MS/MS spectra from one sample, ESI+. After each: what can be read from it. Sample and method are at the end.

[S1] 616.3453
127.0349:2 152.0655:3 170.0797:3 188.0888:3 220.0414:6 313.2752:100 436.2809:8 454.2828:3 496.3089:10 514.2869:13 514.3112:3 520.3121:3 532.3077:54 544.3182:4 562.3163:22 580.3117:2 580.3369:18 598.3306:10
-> Precursor loses H2O to 598.3306, 3 H2O to 562.3163. Tentative formulas, best first: C27H55NO12P+, score 0.16. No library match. Eluted at 3.6 min.

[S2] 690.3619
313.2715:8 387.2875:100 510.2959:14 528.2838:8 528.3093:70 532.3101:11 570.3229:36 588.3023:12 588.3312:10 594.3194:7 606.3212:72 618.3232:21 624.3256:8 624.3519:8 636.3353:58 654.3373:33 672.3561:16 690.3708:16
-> Precursor loses H2O to 672.3561, 2 H2O to 654.3373, 3 H2O to 636.3353, C6H10O5 to 528.3093. Tentative formulas, best first: C40H52NO9+, score 0.14. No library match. Eluted at 3.6 min.

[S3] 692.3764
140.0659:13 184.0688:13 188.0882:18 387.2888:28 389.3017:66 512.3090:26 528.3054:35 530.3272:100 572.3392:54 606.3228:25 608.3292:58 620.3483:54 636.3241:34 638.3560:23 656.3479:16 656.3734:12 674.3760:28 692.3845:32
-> Precursor loses C6H10O5 to 530.3272, C6H12O6 to 512.3090. Formula: undetermined. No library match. Eluted at 3.6 min.

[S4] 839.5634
355.2607:2 373.2695:2 373.2851:2 426.3261:9 431.2784:93 780.0906:2 799.5767:5[C48H79O9+] 817.5328:3 817.5781:12 839.5693:100[precursor]
-> Tentatively cholic acid, CC(CCC(=O)O)C1CCC2C3C(O)CC4CC(O)CCC4(C)C3CC(O)C12C (C24H40O5, [2M+Na]+). Likely class: Steroids and steroid derivatives. Another ion of the same compound would help confirm this. Eluted at 3.6 min.

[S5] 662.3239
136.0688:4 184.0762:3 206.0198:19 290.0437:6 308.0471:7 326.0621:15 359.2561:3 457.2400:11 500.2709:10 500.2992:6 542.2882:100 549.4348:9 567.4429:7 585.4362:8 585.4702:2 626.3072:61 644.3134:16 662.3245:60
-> Precursor loses H2O to 644.3134, 2 H2O to 626.3072. Tentative formulas, best first: C38H48NO9+, score 0.28; C33H48N3O11+, score 0.27. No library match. Eluted at 3.6 min.

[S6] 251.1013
46.0667:8[C2H8N+] 59.0487:11[C3H7O+] 72.0791:2 77.0381:10[C6H5+] 83.0624:7 84.0451:12[C4H6NO+] 84.0792:4[C5H10N+] 86.0598:3 105.0319:100[C7H5O+] 119.0150:5 122.0659:8 149.0234:7[C8H5O3+] 223.9725:19
-> C12H15N2O4+; most likely C12H14N2O4 as [M+H]+. No structure assigned. Eluted at 3.6 min.
Structure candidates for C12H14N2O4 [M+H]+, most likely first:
11% 5-amino-2-benzamido-5-oxopentanoic acid, NC(=O)CCC(NC(=O)c1ccccc1)C(=O)O
89% other

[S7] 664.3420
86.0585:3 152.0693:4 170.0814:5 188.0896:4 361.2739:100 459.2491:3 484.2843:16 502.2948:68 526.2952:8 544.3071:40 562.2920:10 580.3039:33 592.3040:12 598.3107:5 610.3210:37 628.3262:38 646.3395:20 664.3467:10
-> Precursor loses 2 H2O to 628.3262, C6H10O5 to 502.2948, C6H12O6 to 484.2843. Tentative formulas, best first: C31H55NO12P+, score 0.12. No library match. Eluted at 3.6 min.

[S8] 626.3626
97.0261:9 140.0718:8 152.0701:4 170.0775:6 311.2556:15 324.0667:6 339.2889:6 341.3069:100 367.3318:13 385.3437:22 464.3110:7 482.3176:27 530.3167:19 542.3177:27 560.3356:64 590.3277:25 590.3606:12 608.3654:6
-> Small ions: 140.0718 C7H10NO2+. Tentative formulas, best first: C36H52NO8+, score 0.11. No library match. Eluted at 3.6 min.

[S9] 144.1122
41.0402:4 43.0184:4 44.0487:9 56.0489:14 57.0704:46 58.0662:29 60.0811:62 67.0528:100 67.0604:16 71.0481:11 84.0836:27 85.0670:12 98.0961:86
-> Small ions: 98.0961 C6H12N+, 60.0811 C3H10N+, 57.0704 C4H9+, 56.0489 C3H6N+, 44.0487 C2H6N+. Tentative formulas, best first: C6H14N3O+, score 0.49. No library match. Eluted at 3.7 min.

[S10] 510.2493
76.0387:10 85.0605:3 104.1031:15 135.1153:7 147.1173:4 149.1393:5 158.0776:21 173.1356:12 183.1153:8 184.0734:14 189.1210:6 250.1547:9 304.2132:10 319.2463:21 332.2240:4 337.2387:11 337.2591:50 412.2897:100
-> Ion formula probably C26H40NO7S+. Eluted at 3.7 min.

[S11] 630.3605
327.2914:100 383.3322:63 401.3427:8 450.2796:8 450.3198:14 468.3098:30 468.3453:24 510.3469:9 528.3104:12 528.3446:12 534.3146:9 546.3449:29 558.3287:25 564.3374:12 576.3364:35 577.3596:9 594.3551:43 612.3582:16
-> Precursor loses C6H10O5 to 468.3098. Formula: undetermined. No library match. Eluted at 3.7 min.

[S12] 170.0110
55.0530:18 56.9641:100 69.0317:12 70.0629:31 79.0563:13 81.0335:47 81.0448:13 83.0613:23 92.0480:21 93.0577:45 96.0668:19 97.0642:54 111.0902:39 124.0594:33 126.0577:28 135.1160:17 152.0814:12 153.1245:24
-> Formula: undetermined. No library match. Eluted at 3.7 min.

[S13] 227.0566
68.0488:3 71.0712:2 91.0564:3 114.0896:3 118.0638:17[C8H8N+] 119.0722:15 125.0109:2 128.0522:3 137.0252:2 154.0411:100[C8H9ClN+] 181.0542:20 181.0747:10
-> C10H12ClN2O2+; most likely C10H11ClN2O2 as [M+H]+. No structure assigned. Eluted at 3.7 min.

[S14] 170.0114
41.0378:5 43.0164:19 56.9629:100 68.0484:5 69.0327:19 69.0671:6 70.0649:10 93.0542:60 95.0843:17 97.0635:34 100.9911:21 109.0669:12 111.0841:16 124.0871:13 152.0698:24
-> Small ions: 43.0164 C2H3O+. Formula: undetermined. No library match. Eluted at 3.8 min.

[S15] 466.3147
76.0365:10 76.0417:3 158.0822:19[C7H12NO3+] 319.2324:7 337.2510:63[C24H33O+] 355.2673:29 400.2819:34[C25H38NO3+] 412.2898:100 430.3111:24
-> The ion is C26H44NO6+. Likely class: Steroids and steroid derivatives. Eluted at 3.9 min.

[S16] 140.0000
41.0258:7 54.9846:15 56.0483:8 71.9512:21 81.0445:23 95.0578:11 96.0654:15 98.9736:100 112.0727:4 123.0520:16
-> Tentative formulas, best first: C5H3ClN3+, score 0.17. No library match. Eluted at 3.9 min.

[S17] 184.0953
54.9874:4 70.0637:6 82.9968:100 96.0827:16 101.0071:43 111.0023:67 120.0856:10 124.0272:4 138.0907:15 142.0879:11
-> Ion formula probably C9H14NO3+. Another ion of the same compound would help confirm this. Some main peaks are unassigned, so the spectrum may be mixed. Eluted at 3.9 min.

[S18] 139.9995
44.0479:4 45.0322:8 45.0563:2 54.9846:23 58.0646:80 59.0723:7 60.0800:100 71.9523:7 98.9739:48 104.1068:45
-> Small ions: 45.0322 C2H5O+. Formula: undetermined. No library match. Eluted at 3.9 min.

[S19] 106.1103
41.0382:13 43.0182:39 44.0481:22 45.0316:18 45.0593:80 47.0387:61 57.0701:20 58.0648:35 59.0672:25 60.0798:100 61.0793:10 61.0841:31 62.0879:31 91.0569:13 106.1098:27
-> Small ions: 60.0798 C3H10N+. Formula: undetermined. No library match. Eluted at 4.0 min.

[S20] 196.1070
54.0328:18[C3H4N+] 70.0650:33[C4H8N+ pyrrolinium (proline/pyrrolidine immonium)] 81.0439:100[C4H5N2+] 93.0553:2 116.0703:19[C5H10NO2+]
-> Likely 1-(1H-imidazol-5-ylmethyl)pyrrolidine-2-carboxylic acid, O=C(O)C1CCCN1Cc1cnc[nH]1 (C9H13N3O2, [M+H]+). Likely class: Carboxylic acids and derivatives. Eluted at 4.0 min.
Structure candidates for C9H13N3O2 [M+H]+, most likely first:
74% 1-(1H-imidazol-5-ylmethyl)pyrrolidine-2-carboxylic acid, O=C(O)C1CCCN1Cc1cnc[nH]1
26% other

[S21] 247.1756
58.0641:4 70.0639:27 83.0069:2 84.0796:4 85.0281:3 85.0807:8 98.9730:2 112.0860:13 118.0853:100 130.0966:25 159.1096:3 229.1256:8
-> Small ions: 118.0853 C5H12NO2+, 70.0639 C4H8N+. Tentative formulas, best first: C10H23N4O3+, score 0.33. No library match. Eluted at 4.1 min.

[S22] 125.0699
55.0420:4 58.0631:26[C3H8N+] 68.0452:2 69.0461:5[C3H5N2+] 81.0442:56[C4H5N2+] 95.0592:40[C5H7N2+] 96.0675:100 97.0708:6 97.0776:30
-> C6H9N2O+; most likely C6H8N2O as [M+H]+. No structure assigned. Eluted at 4.1 min.

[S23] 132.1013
41.0391:22[C3H5+] 43.0545:40[C3H7+] 44.0500:57[C2H6N+] 55.0549:3 58.0653:100[C3H8N+] 69.0693:3 86.0966:48[C5H12N+] 132.1023:6[precursor]
-> [M+H]+ of C6H13NO2; a weak lead is Leucine, CC(C)CC(N)C(=O)O or something close to it. Likely class: Carboxylic acids and derivatives. Eluted at 4.1 min.
Structure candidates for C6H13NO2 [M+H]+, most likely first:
60% Leucine, CC(C)CC(N)C(=O)O
40% other

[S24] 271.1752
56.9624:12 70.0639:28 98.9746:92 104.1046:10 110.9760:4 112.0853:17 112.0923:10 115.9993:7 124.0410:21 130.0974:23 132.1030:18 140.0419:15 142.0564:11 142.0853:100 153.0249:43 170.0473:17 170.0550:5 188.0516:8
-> Small ions: 132.1030 C6H14NO2+, 70.0639 C4H8N+. Formula: undetermined. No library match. Eluted at 4.1 min.

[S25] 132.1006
41.0377:33[C3H5+] 43.0535:60[C3H7+] 44.0487:100[C2H6N+] 58.0646:3 69.0692:2 86.0949:48[C5H12N+]
-> [M+H]+ of C6H13NO2; a weak lead is Leucine, CC(C)CC(N)C(=O)O or something close to it. Likely class: Carboxylic acids and derivatives. Eluted at 4.2 min.
Structure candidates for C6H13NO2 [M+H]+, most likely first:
64% Leucine, CC(C)CC(N)C(=O)O
13% Isoleucine, CCC(C)C(N)C(=O)O
23% other

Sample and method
Study design: Metabolites in vinegar were profiled by UPLC-QTOF-MS.
Preparation in this study: UPLC-QTOF-MS of vinegar, positive mode.
Run type: pooled QC
Method: positive mode UPLC-QTOF
Dataset: Analysis of metabolites in vinegar using UPLC-Qtof-MS
MassIVE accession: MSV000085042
